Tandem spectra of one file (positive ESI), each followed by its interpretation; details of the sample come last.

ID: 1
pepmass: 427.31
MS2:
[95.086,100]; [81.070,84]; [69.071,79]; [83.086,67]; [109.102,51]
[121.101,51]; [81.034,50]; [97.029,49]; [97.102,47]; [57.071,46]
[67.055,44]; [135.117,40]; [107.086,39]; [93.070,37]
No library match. No formula scored well. Low-mass fragments fit 109.102 C8H13+, 107.086 C8H11+, 97.102 C7H13+, 97.029 C5H5O2+, 95.086 C7H11+, 93.070 C7H9+, 83.086 C6H11+, 81.070 C6H9+, 81.034 C5H5O+. Retention 6.8 min.

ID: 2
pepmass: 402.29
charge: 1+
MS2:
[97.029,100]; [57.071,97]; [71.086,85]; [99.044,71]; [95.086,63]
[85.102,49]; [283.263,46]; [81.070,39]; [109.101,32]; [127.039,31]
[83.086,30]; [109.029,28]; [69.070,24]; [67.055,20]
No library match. No formula scored well. Low-mass fragments fit 127.039 C6H7O3+, 109.101 C8H13+, 109.029 C6H5O2+, 99.044 C5H7O2+, 97.029 C5H5O2+, 95.086 C7H11+, 85.102 C6H13+, 83.086 C6H11+, 81.070 C6H9+, 71.086 C5H11+. Retention 6.8 min.

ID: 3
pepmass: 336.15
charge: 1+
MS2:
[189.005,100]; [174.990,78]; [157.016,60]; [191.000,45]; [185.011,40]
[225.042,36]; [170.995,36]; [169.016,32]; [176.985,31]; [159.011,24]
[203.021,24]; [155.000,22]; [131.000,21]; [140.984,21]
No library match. No formula scored well. Retention 6.9 min.

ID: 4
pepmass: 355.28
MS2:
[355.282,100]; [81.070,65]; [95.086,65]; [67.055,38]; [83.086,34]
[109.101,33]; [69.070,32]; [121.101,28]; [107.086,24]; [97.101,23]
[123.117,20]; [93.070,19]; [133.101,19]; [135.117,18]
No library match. No formula scored well. Low-mass fragments fit 123.117 C9H15+, 109.101 C8H13+, 107.086 C8H11+, 97.101 C7H13+, 95.086 C7H11+, 93.070 C7H9+, 83.086 C6H11+, 81.070 C6H9+, 69.070 C5H9+, 67.055 C5H7+. Retention 6.9 min.

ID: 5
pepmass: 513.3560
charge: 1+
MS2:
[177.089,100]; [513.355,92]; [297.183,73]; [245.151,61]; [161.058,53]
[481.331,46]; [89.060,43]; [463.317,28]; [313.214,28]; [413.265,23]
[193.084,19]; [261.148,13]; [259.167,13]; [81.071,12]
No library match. No formula scored well. Retention 6.9 min.

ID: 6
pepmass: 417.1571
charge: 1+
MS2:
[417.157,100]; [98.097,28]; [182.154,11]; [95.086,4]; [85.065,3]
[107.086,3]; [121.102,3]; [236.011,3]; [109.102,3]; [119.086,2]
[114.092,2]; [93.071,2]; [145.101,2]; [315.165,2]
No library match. No formula scored well. Low-mass fragments fit 145.101 C11H13+, 119.086 C9H11+, 114.092 C6H12NO+, 109.102 C8H13+, 107.086 C8H11+, 98.097 C6H12N+, 95.086 C7H11+. Retention 6.9 min.

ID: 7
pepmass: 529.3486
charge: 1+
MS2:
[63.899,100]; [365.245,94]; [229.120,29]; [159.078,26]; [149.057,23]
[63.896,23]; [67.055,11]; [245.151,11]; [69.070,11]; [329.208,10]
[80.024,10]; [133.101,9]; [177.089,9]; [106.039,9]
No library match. No formula scored well. Low-mass fragments fit 69.070 C5H9+. Retention 6.9 min.

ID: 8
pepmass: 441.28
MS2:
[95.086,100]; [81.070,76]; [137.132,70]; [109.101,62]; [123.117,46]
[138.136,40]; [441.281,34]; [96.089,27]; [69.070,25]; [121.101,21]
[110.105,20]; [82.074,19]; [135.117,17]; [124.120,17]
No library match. No formula scored well. Low-mass fragments fit 137.132 C10H17+, 123.117 C9H15+, 109.101 C8H13+, 95.086 C7H11+, 81.070 C6H9+. Retention 6.8 min.

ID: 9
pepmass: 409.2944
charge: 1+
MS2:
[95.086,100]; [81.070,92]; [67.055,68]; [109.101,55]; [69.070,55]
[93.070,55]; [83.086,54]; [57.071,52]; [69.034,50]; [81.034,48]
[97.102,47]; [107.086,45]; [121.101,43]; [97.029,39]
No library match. No formula scored well. Low-mass fragments fit 109.101 C8H13+, 107.086 C8H11+, 97.102 C7H13+, 97.029 C5H5O2+, 95.086 C7H11+, 93.070 C7H9+, 83.086 C6H11+, 81.070 C6H9+, 81.034 C5H5O+. Retention 6.8 min.

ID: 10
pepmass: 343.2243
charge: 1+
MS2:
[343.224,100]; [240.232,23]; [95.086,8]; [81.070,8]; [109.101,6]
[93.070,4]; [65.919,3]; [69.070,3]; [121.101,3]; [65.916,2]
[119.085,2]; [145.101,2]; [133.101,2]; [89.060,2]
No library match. No formula scored well. Low-mass fragments fit 109.101 C8H13+, 95.086 C7H11+, 93.070 C7H9+, 89.060 C4H9O2+, 81.070 C6H9+, 69.070 C5H9+. Retention 6.9 min.

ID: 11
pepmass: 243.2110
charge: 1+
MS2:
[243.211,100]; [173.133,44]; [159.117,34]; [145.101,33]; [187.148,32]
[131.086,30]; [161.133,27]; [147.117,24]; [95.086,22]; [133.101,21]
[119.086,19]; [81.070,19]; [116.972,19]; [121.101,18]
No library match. No formula scored well. Low-mass fragments fit 173.133 C13H17+, 161.133 C12H17+, 159.117 C12H15+, 147.117 C11H15+, 145.101 C11H13+, 131.086 C10H11+, 119.086 C9H11+, 95.086 C7H11+, 81.070 C6H9+. Retention 6.9 min.

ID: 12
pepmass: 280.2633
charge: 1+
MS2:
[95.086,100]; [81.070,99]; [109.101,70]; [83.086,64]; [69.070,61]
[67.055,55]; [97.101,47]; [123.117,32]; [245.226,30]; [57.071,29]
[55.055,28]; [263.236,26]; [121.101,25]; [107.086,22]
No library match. No formula scored well. Low-mass fragments fit 123.117 C9H15+, 109.101 C8H13+, 107.086 C8H11+, 97.101 C7H13+, 95.086 C7H11+, 83.086 C6H11+, 81.070 C6H9+, 69.070 C5H9+. Retention 6.9 min.

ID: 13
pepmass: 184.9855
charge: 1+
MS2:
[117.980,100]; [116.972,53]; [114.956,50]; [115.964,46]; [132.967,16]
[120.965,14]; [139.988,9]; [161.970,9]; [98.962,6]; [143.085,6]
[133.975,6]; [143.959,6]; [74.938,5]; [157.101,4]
Likely inorganic or metal-containing ion. Estimated probability 0.80. Retention 6.8 min.

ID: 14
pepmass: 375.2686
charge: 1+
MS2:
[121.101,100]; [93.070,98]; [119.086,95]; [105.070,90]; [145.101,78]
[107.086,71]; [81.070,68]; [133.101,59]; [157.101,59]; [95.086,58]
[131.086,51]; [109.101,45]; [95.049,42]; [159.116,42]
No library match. No formula scored well. Low-mass fragments fit 157.101 C12H13+, 145.101 C11H13+, 131.086 C10H11+, 119.086 C9H11+, 109.101 C8H13+, 107.086 C8H11+, 105.070 C8H9+, 95.086 C7H11+, 95.049 C6H7O+, 93.070 C7H9+, 81.070 C6H9+. Retention 6.8 min.

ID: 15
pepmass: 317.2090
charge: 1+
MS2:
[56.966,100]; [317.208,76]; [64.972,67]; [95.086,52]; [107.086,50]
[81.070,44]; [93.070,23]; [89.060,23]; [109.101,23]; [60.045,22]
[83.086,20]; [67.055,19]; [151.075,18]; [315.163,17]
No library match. No formula scored well. Low-mass fragments fit 109.101 C8H13+, 107.086 C8H11+, 95.086 C7H11+, 93.070 C7H9+, 89.060 C4H9O2+, 83.086 C6H11+, 81.070 C6H9+. Possible markers: 89.060 (polyethylene glycol unit). Retention 6.9 min.

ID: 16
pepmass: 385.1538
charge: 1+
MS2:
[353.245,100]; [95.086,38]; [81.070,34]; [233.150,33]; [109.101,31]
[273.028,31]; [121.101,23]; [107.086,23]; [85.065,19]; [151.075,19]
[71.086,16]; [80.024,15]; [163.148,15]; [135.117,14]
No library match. No formula scored well. Low-mass fragments fit 163.148 C12H19+, 109.101 C8H13+, 107.086 C8H11+, 95.086 C7H11+, 85.065 C5H9O+, 81.070 C6H9+, 71.086 C5H11+. Retention 6.8 min.

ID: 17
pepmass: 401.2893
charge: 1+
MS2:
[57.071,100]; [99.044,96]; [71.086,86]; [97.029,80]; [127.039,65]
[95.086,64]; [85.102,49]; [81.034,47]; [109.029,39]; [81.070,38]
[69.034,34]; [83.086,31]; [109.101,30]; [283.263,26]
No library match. No formula scored well. Low-mass fragments fit 127.039 C6H7O3+, 109.101 C8H13+, 109.029 C6H5O2+, 99.044 C5H7O2+, 97.029 C5H5O2+, 95.086 C7H11+, 85.102 C6H13+, 83.086 C6H11+, 81.070 C6H9+, 81.034 C5H5O+, 71.086 C5H11+, 69.034 C4H5O+. Retention 6.9 min.

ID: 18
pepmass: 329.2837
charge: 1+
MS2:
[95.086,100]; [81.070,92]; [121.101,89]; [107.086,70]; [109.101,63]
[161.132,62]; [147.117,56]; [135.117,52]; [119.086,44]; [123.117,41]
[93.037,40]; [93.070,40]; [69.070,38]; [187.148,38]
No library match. No formula scored well. Low-mass fragments fit 123.117 C9H15+, 119.086 C9H11+, 109.101 C8H13+, 107.086 C8H11+, 95.086 C7H11+, 93.070 C7H9+, 81.070 C6H9+, 69.070 C5H9+. Retention 6.8 min.

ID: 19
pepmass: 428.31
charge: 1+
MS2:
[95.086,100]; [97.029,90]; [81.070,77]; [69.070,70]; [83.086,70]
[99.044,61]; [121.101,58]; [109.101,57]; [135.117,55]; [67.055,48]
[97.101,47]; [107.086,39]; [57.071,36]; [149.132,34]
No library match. No formula scored well. Low-mass fragments fit 149.132 C11H17+, 109.101 C8H13+, 107.086 C8H11+, 99.044 C5H7O2+, 97.101 C7H13+, 97.029 C5H5O2+, 95.086 C7H11+, 83.086 C6H11+, 81.070 C6H9+, 69.070 C5H9+, 67.055 C5H7+. Retention 6.9 min.

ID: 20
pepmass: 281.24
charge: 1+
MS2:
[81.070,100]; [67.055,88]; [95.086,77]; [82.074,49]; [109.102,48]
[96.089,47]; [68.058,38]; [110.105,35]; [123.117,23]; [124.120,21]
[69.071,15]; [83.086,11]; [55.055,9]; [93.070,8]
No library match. No formula scored well. Low-mass fragments fit 81.070 C6H9+. Retention 6.9 min.

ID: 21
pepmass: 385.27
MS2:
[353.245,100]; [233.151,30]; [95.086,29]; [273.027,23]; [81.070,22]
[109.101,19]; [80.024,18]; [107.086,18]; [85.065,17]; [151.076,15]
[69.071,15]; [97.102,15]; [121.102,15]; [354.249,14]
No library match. No formula scored well. Low-mass fragments fit 151.076 C9H11O2+, 109.101 C8H13+, 107.086 C8H11+, 97.102 C7H13+, 95.086 C7H11+, 85.065 C5H9O+, 81.070 C6H9+. Retention 6.8 min.

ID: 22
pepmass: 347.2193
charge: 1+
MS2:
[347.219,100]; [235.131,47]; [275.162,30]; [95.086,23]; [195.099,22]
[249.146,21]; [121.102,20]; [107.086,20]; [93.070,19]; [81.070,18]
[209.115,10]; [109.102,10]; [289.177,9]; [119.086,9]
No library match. No formula scored well. Low-mass fragments fit 109.102 C8H13+, 107.086 C8H11+, 93.070 C7H9+, 81.070 C6H9+. Retention 6.9 min.

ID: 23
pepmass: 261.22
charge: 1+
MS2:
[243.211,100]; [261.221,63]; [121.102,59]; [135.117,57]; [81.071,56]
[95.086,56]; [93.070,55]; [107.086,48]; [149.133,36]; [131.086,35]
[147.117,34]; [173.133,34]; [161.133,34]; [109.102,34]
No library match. No formula scored well. Low-mass fragments fit 173.133 C13H17+, 161.133 C12H17+, 149.133 C11H17+, 147.117 C11H15+, 131.086 C10H11+, 109.102 C8H13+, 107.086 C8H11+, 95.086 C7H11+, 93.070 C7H9+. Retention 6.9 min.

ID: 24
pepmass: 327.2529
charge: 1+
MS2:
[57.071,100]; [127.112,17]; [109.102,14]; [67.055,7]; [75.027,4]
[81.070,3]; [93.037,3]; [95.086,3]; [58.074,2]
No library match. No formula scored well. Low-mass fragments fit 127.112 C8H15O+, 109.102 C8H13+. Retention 6.9 min.

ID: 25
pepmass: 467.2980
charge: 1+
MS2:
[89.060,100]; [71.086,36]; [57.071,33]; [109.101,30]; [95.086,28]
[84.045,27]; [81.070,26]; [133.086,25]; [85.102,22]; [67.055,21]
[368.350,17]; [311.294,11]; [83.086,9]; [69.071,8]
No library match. No formula scored well. Low-mass fragments fit 109.101 C8H13+, 95.086 C7H11+, 89.060 C4H9O2+, 85.102 C6H13+, 84.045 C4H6NO+, 83.086 C6H11+, 81.070 C6H9+, 67.055 C5H7+. Possible markers: 89.060 (polyethylene glycol unit), 84.045 (glutamate or glutamine fragment). Retention 6.8 min.

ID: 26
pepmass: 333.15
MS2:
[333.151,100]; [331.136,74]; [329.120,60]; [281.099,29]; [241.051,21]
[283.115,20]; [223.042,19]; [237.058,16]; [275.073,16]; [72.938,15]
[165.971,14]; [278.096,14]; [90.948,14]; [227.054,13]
Likely iron adduct ion: FeC16H27N3O+. This scan alone may not settle the call. Estimated probability 0.69. Retention 6.9 min.

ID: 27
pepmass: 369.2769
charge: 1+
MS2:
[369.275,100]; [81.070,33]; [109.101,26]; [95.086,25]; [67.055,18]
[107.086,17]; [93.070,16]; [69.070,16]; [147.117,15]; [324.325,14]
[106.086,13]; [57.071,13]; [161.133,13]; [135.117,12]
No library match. No formula scored well. Low-mass fragments fit 161.133 C12H17+, 147.117 C11H15+, 109.101 C8H13+, 107.086 C8H11+, 106.086 C4H12NO2+, 95.086 C7H11+, 93.070 C7H9+, 81.070 C6H9+, 69.070 C5H9+, 67.055 C5H7+. Retention 6.9 min.

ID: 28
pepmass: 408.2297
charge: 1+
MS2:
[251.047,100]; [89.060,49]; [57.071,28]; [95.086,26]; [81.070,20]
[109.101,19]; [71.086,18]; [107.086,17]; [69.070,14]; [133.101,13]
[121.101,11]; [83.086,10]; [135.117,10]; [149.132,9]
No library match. No formula scored well. Low-mass fragments fit 109.101 C8H13+, 107.086 C8H11+, 95.086 C7H11+, 89.060 C4H9O2+, 83.086 C6H11+, 81.070 C6H9+, 71.086 C5H11+, 69.070 C5H9+. Possible markers: 89.060 (polyethylene glycol unit). Retention 6.8 min.

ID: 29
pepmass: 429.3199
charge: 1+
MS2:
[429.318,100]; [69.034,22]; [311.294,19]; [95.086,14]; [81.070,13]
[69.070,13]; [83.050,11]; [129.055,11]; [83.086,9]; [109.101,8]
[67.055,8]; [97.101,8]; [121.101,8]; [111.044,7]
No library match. No formula scored well. Low-mass fragments fit 129.055 C6H9O3+, 111.044 C6H7O2+, 109.101 C8H13+, 97.101 C7H13+, 95.086 C7H11+, 83.086 C6H11+, 83.050 C5H7O+, 81.070 C6H9+, 69.070 C5H9+, 69.034 C4H5O+, 67.055 C5H7+. Retention 6.8 min.

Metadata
Organism: Euphorbiaceae
Acquired on: Q-Exactive Plus
Preparation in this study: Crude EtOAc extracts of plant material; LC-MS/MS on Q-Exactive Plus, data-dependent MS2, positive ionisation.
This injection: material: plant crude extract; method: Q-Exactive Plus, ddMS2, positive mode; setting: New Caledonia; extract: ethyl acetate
Dataset: New Caledonian Euphorbiaceae part2
